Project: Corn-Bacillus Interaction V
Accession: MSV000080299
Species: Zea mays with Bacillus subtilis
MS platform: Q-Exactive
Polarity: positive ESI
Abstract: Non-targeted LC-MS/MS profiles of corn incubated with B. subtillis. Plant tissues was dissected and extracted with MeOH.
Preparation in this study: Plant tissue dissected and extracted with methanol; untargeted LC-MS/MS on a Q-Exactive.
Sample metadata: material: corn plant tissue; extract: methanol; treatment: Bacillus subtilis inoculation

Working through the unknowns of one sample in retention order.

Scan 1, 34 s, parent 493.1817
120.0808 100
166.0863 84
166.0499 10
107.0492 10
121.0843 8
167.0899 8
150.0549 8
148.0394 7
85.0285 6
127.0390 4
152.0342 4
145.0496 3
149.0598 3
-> Fragments with one fitting formula: 120.0808 C8H10N+, 85.0285 C4H5O2+. Commonly read as 120.0808 (phenylalanine immonium), though other structures fit. No formula scored well. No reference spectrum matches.

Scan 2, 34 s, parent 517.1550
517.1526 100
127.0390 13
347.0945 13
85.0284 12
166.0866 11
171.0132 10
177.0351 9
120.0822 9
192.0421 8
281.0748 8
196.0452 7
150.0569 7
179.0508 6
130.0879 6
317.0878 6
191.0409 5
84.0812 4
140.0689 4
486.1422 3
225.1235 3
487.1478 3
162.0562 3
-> Fragments with one fitting formula: 85.0284 C4H5O2+, 84.0812 C5H10N+. Commonly read as 84.0812 (lysine or pipecolate immonium), though other structures fit. No formula scored well. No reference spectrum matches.

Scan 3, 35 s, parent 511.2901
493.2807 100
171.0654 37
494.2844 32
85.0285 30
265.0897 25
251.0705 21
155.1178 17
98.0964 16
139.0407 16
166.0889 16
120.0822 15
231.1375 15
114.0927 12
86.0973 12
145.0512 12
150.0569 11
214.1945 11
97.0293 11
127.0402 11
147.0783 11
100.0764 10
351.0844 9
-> Mass differences fit H2O to 493.2807. Fragments with one fitting formula: 100.0764 C5H10NO+, 98.0964 C6H12N+, 97.0293 C5H5O2+, 86.0973 C5H12N+, 85.0285 C4H5O2+. No formula scored well. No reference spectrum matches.

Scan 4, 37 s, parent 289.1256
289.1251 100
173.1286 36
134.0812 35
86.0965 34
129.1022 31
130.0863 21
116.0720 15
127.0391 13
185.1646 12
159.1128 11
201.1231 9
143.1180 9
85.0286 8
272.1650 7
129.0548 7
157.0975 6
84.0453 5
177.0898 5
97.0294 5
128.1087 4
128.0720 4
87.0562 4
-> Fragments with one fitting formula: 134.0812 C5H12NO3+, 97.0294 C5H5O2+, 87.0562 C3H7N2O+, 86.0965 C5H12N+, 85.0286 C4H5O2+, 84.0453 C4H6NO+. Commonly read as 86.0965 (leucine or isoleucine immonium), though other structures fit. No formula scored well. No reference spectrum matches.

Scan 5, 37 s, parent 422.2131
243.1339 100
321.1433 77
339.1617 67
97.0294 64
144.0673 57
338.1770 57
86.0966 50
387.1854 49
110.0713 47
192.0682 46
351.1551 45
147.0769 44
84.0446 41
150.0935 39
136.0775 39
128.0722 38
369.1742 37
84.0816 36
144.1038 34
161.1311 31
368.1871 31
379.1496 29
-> Fragments with one fitting formula: 97.0294 C5H5O2+, 86.0966 C5H12N+, 84.0816 C5H10N+, 84.0446 C4H6NO+. Commonly read as 86.0966 (leucine or isoleucine immonium), 84.0816 (lysine or pipecolate immonium), 84.0446 (glutamate or glutamine fragment), though other structures fit. No formula scored well. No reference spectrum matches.

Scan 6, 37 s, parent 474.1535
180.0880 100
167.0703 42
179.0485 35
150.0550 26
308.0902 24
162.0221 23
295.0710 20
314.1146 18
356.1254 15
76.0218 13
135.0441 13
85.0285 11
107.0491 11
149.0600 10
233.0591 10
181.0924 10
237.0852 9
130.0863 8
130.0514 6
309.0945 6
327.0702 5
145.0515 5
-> Likely formula C19H27N3O9S ([M+H]+, ion C19H28N3O9S+). Likely class: Carboxylic acids and derivatives.
Candidates for C19H27N3O9S [M+H]+, with the chance of each: COc1cc(C(CO)SCC(NC(=O)CCC(N)C(=O)O)C(=O)NCC(=O)O)ccc1O (in silico): 12%; something else: 88%
Peak assignments: 76.0218: C2H6NS+; 85.0285: C4H5O2+; 107.0491: C7H7O+; 130.0863: C6H12NO2+; 135.0441: C8H7O2+; 149.0600: C9H9O2+; 150.0550: C8H8NO2+; 162.0221: C5H8NO3S+; 167.0703: C9H11O3+; 295.0710: C16H11N2O4+; 314.1146: C16H16N3O4+

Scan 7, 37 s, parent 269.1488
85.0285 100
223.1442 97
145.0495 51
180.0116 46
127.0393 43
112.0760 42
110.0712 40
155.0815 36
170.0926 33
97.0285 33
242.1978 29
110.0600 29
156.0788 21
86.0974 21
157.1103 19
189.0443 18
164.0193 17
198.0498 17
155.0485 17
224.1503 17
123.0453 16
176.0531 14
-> Mass differences fit CH2O2 to 223.1442. Formula candidates: C13H21N2O4+ (70% of fragment height). If right, neutral C13H20N2O4, [M+H]+. If C13H21N2O4+: fragment formulas: 223.1442 C12H19N2O2+, 155.0815 C7H11N2O2+, 155.0485 C11H7O+, 145.0495 C6H9O4+, 127.0393 C6H7O3+, 112.0760 C6H10NO+, 110.0600 C6H8NO+, 97.0285 C5H5O2+, 86.0974 C5H12N+, 85.0285 C4H5O2+. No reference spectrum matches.

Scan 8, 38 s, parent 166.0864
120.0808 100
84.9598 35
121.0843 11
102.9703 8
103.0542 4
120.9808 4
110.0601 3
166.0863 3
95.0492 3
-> Likely Phenylalanine, NC(Cc1ccccc1)C(=O)O (C9H11NO2, [M+H]+).
Candidates for C9H11NO2 [M+H]+, with the chance of each: Phenylalanine, NC(Cc1ccccc1)C(=O)O: 83%; something else: 17%
Peak assignments: 103.0542: C8H7+; 120.0808: C8H10N+ phenylalanine immonium; 166.0863: precursor

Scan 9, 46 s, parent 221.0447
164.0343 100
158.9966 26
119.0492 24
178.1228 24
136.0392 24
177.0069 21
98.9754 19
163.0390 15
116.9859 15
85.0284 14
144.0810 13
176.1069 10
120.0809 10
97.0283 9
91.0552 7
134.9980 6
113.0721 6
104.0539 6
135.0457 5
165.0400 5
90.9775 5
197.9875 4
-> Fragments with one fitting formula: 113.0721 C5H9N2O+, 91.0552 C7H7+, 85.0284 C4H5O2+. Formula candidates: C7H10KN4O2+ (60% of fragment height). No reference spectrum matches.

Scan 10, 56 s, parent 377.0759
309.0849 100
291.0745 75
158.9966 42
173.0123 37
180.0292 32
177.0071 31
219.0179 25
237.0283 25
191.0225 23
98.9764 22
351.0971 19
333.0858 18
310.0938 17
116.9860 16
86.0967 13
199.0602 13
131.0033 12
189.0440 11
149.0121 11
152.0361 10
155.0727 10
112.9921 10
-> Mass differences fit CO2 to 333.0858, C3H2O3 to 291.0745. Fragments with one fitting formula: 86.0967 C5H12N+. Formula candidates: C12H17N4O8S+ (91% of fragment height). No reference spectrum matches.

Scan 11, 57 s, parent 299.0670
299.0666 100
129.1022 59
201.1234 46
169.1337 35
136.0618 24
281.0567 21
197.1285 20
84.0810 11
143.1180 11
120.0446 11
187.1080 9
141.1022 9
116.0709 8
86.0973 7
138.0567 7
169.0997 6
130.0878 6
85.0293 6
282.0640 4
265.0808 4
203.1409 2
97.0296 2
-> Mass differences fit H2O to 281.0567. Fragments with one fitting formula: 116.0709 C5H10NO2+, 86.0973 C5H12N+, 85.0293 C4H5O2+, 84.0810 C5H10N+. Commonly read as 84.0810 (lysine or pipecolate immonium), though other structures fit. No formula scored well. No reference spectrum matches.

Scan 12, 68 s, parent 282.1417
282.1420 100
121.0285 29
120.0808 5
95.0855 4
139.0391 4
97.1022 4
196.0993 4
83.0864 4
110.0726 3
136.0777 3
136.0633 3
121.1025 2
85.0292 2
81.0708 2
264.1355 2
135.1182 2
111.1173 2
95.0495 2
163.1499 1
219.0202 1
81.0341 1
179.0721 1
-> Fragments with one fitting formula: 97.1022 C7H13+, 95.0855 C7H11+, 85.0292 C4H5O2+, 83.0864 C6H11+, 81.0708 C6H9+. No formula scored well. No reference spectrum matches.

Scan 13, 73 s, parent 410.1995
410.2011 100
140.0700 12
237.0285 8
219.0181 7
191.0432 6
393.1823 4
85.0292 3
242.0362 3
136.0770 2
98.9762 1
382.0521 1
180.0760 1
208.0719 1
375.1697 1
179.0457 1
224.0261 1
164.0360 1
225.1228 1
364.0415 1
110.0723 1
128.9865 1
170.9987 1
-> Ion formula C15H33NNaO10+; adduct and structure open. This ion alone may not settle the call.

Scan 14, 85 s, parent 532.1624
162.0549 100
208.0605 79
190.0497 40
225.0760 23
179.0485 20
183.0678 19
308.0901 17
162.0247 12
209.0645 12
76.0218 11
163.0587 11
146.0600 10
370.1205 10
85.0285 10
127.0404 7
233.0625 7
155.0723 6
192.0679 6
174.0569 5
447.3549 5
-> Likely formula C22H29NO14 ([M+H]+, ion C22H30NO14+).
Peak assignments: 85.0285: C4H5O2+; 146.0600: C9H8NO+; 162.0549: C9H8NO2+; 179.0485: C13H7O+; 183.0678: C12H9NO+•; 190.0497: C10H8NO3+; 208.0605: C10H10NO4+; 225.0760: C11H13O5+; 308.0901: C15H16O7+•

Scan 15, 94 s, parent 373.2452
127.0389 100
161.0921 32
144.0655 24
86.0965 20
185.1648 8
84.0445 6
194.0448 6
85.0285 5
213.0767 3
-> Likely formula C17H32N4O5 ([M+H]+, ion C17H33N4O5+).
Peak assignments: 84.0445: C4H6NO+; 85.0285: C4H5O2+; 86.0965: C5H12N+; 127.0389: C6H7O3+; 144.0655: C6H10NO3+; 161.0921: C6H13N2O3+; 185.1648: C10H21N2O+; 194.0448: C9H8NO4+

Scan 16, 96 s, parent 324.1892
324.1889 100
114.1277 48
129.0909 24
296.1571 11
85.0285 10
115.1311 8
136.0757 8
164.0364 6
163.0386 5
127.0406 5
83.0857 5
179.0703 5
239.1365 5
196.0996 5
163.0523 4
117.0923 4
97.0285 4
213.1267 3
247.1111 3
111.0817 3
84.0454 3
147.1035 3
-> Tentative composition C14H27N3NaO4+. This spectrum alone may not be enough to confirm it.
Peak assignments: 83.0857: C6H11+; 84.0454: C4H6NO+; 85.0285: C4H5O2+; 97.0285: C5H5O2+; 114.1277: C7H16N+; 129.0909: C7H13O2+; 136.0757: C8H10NO+; 163.0386: C9H7O3+; 239.1365: C10H20N2NaO3+; 296.1571: C12H23N3NaO4+; 324.1889: precursor

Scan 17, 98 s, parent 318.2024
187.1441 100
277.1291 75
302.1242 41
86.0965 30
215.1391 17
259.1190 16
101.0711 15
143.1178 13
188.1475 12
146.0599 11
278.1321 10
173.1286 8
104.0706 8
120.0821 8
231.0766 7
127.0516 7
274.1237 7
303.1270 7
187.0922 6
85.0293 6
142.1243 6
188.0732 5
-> Likely formula C14H27N3O5 ([M+H]+, ion C14H28N3O5+). This scan alone may not settle the call.
Peak assignments: 85.0293: C4H5O2+; 86.0965: C5H12N+; 101.0711: C4H9N2O+; 104.0706: C4H10NO2+; 143.1178: C7H15N2O+; 146.0599: C9H8NO+; 173.1286: C8H17N2O2+; 187.1441: C9H19N2O2+; 215.1391: C10H19N2O3+

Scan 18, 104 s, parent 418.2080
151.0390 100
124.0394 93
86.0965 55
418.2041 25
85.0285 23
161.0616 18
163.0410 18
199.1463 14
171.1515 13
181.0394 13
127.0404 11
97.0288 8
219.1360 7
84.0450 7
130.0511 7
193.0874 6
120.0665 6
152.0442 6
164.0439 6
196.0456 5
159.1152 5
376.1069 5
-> Fragments with one fitting formula: 120.0665 C4H10NO3+, 86.0965 C5H12N+, 85.0285 C4H5O2+, 84.0450 C4H6NO+. Commonly read as 86.0965 (leucine or isoleucine immonium), though other structures fit. No formula scored well. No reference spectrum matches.

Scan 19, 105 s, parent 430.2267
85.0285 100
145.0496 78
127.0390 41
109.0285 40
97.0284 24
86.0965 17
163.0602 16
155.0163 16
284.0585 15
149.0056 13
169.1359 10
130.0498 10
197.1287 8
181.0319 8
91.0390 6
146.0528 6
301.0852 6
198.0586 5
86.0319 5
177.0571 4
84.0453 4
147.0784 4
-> Likely formula C17H32O11 ([M+NH4]+, ion C17H36NO11+).
Candidates for C17H32O11 [M+NH4]+, with the chance of each: CCCCCOC1OC(CO)C(OC2OC(CO)C(O)C(O)C2O)C(O)C1O: 6%; CCCC(C)OC1OC(COC2OC(CO)C(O)C(O)C2O)C(O)C(O)C1O: 4%; Isopentyl gentiobioside, CC(C)CCOC1OC(COC2OC(CO)C(O)C(O)C2O)C(O)C(O)C1O: 3%; something else: 87%
Peak assignments: 85.0285: C4H5O2+; 91.0390: C3H7O3+; 97.0284: C5H5O2+; 109.0285: C6H5O2+; 127.0390: C6H7O3+; 145.0496: C6H9O4+; 163.0602: C6H11O5+

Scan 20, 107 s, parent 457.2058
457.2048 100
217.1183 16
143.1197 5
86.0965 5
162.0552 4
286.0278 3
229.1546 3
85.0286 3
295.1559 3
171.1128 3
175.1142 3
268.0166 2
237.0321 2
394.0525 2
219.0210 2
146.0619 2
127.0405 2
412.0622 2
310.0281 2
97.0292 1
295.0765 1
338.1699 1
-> Fragments with one fitting formula: 97.0292 C5H5O2+, 86.0965 C5H12N+, 85.0286 C4H5O2+. Commonly read as 86.0965 (leucine or isoleucine immonium), though other structures fit. No formula scored well. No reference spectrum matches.

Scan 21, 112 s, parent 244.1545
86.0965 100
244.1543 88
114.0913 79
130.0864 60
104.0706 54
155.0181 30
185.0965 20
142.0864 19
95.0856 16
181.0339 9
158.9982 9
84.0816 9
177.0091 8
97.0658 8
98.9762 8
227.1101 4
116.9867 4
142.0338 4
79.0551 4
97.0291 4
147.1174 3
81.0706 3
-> Tentative composition C12H22NO4+.
Peak assignments: 84.0816: C5H10N+; 86.0965: C5H12N+; 95.0856: C7H11+; 97.0658: C6H9O+; 104.0706: C4H10NO2+; 114.0913: C6H12NO+; 130.0864: C6H12NO2+; 142.0864: C7H12NO2+; 244.1543: precursor

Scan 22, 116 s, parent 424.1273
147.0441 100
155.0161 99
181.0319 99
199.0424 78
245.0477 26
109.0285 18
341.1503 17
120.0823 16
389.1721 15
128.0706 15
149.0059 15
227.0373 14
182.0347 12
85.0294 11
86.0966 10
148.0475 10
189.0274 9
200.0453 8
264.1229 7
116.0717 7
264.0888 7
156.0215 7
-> Fragments with one fitting formula: 116.0717 C5H10NO2+, 86.0966 C5H12N+, 85.0294 C4H5O2+. No formula scored well. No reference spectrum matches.
